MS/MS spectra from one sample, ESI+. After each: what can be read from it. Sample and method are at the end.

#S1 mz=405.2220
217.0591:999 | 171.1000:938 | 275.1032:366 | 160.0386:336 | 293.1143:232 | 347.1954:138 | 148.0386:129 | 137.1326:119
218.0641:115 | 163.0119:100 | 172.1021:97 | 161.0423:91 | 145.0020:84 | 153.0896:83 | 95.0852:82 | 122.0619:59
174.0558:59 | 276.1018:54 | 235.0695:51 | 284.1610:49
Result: Low-mass fragments fit 137.1326 C10H17+, 95.0852 C7H11+. Observed at 6.3 min.

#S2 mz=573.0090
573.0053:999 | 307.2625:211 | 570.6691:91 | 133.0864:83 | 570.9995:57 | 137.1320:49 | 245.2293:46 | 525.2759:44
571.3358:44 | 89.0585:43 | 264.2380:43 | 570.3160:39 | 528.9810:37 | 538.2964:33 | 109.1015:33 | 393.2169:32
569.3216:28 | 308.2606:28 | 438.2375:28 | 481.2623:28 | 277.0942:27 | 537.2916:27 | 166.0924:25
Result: Low-mass fragments fit 137.1320 C10H17+, 133.0864 C6H13O3+, 109.1015 C8H13+. Commonly read as 133.0864 (polyethylene glycol unit), though other structures fit. Observed at 6.5 min.

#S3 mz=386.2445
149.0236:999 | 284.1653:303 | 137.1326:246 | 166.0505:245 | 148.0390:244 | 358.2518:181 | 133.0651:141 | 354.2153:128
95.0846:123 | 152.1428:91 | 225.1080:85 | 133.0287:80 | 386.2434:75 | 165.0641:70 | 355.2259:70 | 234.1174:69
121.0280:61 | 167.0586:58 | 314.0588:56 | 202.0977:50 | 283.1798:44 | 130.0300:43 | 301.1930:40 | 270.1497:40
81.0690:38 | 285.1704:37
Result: Low-mass fragments fit 152.1428 C10H18N+, 137.1326 C10H17+. Observed at 5.6 min.

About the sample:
Source given for the study: Marine Sediment
Instrument: impact
Extract: 50% methanol
Material: marine reef sediment
Method: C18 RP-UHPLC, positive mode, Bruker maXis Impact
Data set: SEED Sediment Samples Dec 2018
